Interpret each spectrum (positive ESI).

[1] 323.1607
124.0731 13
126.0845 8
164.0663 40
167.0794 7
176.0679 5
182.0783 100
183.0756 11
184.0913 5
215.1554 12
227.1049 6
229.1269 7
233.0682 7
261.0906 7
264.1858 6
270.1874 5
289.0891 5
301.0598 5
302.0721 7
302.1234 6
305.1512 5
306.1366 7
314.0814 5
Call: Ion formula probably C16H23N2O5+. This spectrum alone may not be enough to confirm it. Some main peaks are unassigned, so the spectrum may be mixed. RT = 2.6 min

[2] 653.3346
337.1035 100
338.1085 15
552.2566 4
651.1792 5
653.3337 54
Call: C28H54NaO15+; most likely C28H54O15 as [M+Na]+. No structure assigned. This ion alone may not settle the call. (p = 0.82). RT = 2.6 min

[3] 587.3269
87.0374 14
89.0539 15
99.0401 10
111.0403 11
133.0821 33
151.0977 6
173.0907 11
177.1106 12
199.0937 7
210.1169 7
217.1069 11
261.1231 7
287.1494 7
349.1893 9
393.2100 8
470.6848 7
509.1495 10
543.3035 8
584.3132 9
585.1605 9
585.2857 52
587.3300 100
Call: Ion formula probably C26H51O14+. A better scan would help confirm this. Some main peaks are unassigned, so the spectrum may be mixed. RT = 2.6 min

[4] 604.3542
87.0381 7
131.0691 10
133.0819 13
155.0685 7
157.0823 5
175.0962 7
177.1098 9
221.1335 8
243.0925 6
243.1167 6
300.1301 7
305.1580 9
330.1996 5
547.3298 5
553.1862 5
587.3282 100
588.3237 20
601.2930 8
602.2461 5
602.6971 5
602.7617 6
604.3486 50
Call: C26H54NO14+; most likely C26H50O14 as [M+NH4]+. No structure assigned. A better scan would help confirm this. (p = 0.84). RT = 2.6 min.
Possible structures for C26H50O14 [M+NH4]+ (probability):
OCCOCCOCCOCCOCCOC1COC2C(OCCOCCOCCOCCOCCO)COC12 (in silico): 8%
O=C(CCCCC(=O)OCCOCCOCCOCCOCCO)OCCOCCOCCOCCOCCO (in silico): 3%
not listed: 89%
Peaks:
604.3486 = C26H54NO14+ (precursor)
588.3237 = C25H50NO14+ (loss of CH4)
587.3282 = C26H51O14+ (loss of NH3)
547.3298 = C24H51O13+ (loss of C2H3NO)
305.1580 = C14H25O7+
300.1301 = C10H22NO9+
243.1167 = C19H15+
221.1335 = C17H17+
177.1098 = C8H17O4+
175.0962 = C8H15O4+
155.0685 = C8H11O3+
131.0691 = C6H11O3+

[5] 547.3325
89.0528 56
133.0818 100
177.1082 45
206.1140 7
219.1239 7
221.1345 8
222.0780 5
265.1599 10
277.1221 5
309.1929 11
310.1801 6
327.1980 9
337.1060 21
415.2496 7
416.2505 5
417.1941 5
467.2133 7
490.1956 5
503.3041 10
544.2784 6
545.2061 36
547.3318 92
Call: Ion formula probably C24H51O13+. A better scan would help confirm this. Some main peaks are unassigned, so the spectrum may be mixed. RT = 2.6 min

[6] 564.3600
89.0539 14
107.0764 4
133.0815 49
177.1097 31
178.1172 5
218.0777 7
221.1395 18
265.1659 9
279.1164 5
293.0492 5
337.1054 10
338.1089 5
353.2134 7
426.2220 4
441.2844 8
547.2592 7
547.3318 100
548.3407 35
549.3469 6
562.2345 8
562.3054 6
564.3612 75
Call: [M+NH4]+ of C24H50O13, probably dodecaethylene glycol, OCCOCCOCCOCCOCCOCCOCCOCCOCCOCCOCCOCCO. A better scan would help confirm this. (p = 0.72). RT = 2.6 min.
Possible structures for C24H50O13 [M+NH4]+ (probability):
dodecaethylene glycol, OCCOCCOCCOCCOCCOCCOCCOCCOCCOCCOCCOCCO: 72%
not listed: 28%
Peaks:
564.3612 = C24H54NO13+ (precursor)
547.3318 = C24H51O13+ (loss of NH3)
177.1097 = C8H17O4+ from *CCOCCOCCOCCO

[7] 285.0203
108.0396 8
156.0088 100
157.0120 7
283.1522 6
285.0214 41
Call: Tentatively Sulfachloropyridazine, Nc1ccc(S(=O)(=O)Nc2ccc(Cl)nn2)cc1 (C10H9ClN4O2S, [M+H]+). (p = 0.61). RT = 2.6 min.
Possible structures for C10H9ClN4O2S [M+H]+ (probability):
Sulfachloropyridazine, Nc1ccc(S(=O)(=O)Nc2ccc(Cl)nn2)cc1: 61%
not listed: 39%

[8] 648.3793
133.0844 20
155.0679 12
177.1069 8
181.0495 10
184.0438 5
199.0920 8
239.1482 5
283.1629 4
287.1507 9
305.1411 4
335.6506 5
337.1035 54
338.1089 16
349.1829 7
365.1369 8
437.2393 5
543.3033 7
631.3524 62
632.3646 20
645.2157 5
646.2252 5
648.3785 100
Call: Ion formula probably C28H58NO15+. A better scan would help confirm this. (p = 0.72). RT = 2.6 min.
Peaks:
648.3785 = C28H58NO15+ (precursor)
631.3524 = C28H55O15+ (loss of NH3)
543.3033 = C24H47O13+
349.1829 = C16H29O8+
337.1035 = C20H17O5+
239.1482 = C10H23O6+
184.0438 = C4H10NO7+
181.0495 = C9H9O4+
155.0679 = C8H11O3+
133.0844 = C6H13O3+

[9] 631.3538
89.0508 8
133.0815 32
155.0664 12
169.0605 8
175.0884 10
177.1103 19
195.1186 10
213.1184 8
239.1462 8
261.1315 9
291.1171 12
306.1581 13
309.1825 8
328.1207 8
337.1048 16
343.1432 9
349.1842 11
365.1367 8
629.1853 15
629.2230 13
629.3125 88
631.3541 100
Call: Ion formula probably C28H55O15+. This ion alone may not settle the call. RT = 2.7 min

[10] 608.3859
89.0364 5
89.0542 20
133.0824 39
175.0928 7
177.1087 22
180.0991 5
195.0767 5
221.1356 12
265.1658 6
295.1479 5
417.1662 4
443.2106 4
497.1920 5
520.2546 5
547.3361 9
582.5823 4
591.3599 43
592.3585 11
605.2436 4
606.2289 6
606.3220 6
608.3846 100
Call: Best structure, with high confidence: HO-PEG13-OH, OCCOCCOCCOCCOCCOCCOCCOCCOCCOCCOCCOCCOCCO (C26H54O14, [M+NH4]+). RT = 2.7 min

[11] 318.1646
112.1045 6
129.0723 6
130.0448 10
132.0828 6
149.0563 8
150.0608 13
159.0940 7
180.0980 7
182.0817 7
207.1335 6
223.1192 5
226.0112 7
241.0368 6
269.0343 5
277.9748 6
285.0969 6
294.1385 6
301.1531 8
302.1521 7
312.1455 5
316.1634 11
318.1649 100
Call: Ion formula probably C13H24N3O6+. This spectrum alone may not be enough to confirm it. RT = 2.7 min

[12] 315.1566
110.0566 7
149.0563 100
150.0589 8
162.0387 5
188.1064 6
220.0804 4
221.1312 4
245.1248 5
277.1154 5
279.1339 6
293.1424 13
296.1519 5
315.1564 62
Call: Composition C19H23O4+; not identified further. A better scan would help confirm this. Some main peaks are unassigned, so the spectrum may be mixed. RT = 2.7 min

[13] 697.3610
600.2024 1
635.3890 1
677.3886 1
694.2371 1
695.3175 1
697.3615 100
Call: Composition C30H58NaO16+; not identified further. This ion alone may not settle the call. RT = 2.7 min

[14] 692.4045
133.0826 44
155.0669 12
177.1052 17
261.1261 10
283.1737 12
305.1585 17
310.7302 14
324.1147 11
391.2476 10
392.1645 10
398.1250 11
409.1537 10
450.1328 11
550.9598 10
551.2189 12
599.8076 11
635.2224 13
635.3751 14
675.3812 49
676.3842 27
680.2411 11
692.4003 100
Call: Composition C30H62NO16+; not identified further. A better scan would help confirm this. RT = 2.7 min

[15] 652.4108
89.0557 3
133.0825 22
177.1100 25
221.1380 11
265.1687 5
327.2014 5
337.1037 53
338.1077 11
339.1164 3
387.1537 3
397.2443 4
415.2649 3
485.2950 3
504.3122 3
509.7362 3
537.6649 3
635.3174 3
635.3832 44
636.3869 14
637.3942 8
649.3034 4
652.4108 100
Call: Composition C28H62NO15+; not identified further. RT = 2.7 min

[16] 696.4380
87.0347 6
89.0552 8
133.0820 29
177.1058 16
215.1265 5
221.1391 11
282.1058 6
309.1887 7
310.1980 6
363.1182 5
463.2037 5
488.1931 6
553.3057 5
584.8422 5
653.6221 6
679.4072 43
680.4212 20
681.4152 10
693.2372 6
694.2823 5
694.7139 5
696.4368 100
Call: [M+NH4]+ of C30H62O16; a weak lead is HO-PEG15-OH, OCCOCCOCCOCCOCCOCCOCCOCCOCCOCCOCCOCCOCCOCCOCCO or something close to it. RT = 2.7 min

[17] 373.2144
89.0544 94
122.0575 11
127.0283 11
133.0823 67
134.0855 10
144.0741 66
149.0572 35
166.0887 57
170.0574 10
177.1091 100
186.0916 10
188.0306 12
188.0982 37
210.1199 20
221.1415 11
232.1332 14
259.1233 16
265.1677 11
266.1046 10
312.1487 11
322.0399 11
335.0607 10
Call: Reads as magnesium adduct ion (MgC11H33N4O8+). (p = 0.58). RT = 2.8 min

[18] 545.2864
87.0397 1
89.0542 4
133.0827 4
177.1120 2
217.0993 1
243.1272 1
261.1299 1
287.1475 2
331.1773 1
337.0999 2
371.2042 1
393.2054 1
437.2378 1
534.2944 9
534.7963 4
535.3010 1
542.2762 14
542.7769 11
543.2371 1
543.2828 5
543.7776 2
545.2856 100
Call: Ion formula probably C27H43O11+. The selected precursor is its M+2 isotope peak. RT = 2.8 min

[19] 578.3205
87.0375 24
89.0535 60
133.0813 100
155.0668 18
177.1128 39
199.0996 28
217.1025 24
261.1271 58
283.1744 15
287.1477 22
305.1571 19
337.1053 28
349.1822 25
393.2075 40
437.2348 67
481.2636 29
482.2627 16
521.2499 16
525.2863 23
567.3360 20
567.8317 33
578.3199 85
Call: Ion formula probably C28H44N5O8+. This ion alone may not settle the call. (p = 0.74). RT = 2.8 min.
Peaks:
578.3199 = C28H44N5O8+ (precursor)
525.2863 = C25H41N4O8+ (loss of C3H3N)
481.2636 = C23H37N4O7+ (loss of C5H7NO)
261.1271 = C19H17O+
217.1025 = C17H13+
155.0668 = C3H11N2O5+

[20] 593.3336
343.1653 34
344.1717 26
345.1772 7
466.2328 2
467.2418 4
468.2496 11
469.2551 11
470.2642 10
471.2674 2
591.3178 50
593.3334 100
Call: C33H45N4O6+; most likely C33H44N4O6 as [M+H]+. No structure assigned. (p = 0.86). RT = 3.1 min.
Possible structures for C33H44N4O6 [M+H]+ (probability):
CCC1=C(C)C(=O)NC1CC1=NC(=Cc2[nH]c(CC3NC(=O)C(CC)C3C)c(C)c2CCC(=O)O)C(CCC(=O)O)=C1C (in silico): 12%
CCC=C(C)C(Cc1[nH]c(C=C2N=C(CC3NC(=O)C(C)=C3CC)C(C)=C2CCC(=O)O)c(CCC(=O)O)c1C)NC=O: 4%
not listed: 84%
Peaks:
593.3334 = C33H45N4O6+ (precursor)
469.2551 = C28H37O6+
467.2418 = C28H35O6+

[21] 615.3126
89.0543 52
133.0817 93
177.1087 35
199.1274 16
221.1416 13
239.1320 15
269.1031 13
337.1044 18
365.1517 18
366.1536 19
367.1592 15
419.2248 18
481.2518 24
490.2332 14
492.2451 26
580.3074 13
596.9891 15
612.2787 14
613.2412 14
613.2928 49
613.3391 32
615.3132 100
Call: Ion formula probably C33H44N4NaO6+. A better scan would help confirm this. (p = 0.88). RT = 3.1 min.
Peaks:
615.3132 = C33H44N4NaO6+ (precursor)
239.1320 = C7H19N4O5+
177.1087 = C7H14N4Na+

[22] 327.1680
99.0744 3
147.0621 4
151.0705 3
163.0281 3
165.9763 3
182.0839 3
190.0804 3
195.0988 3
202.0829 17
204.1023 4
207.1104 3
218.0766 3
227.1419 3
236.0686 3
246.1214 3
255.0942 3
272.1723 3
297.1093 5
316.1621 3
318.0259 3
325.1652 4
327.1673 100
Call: Ion formula probably C17H24N2NaO3+. This ion alone may not settle the call. RT = 3.2 min

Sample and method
Organism: Homo sapiens
Acquired on: maXis
Run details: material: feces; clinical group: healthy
Study: DrugMetabolism
Repository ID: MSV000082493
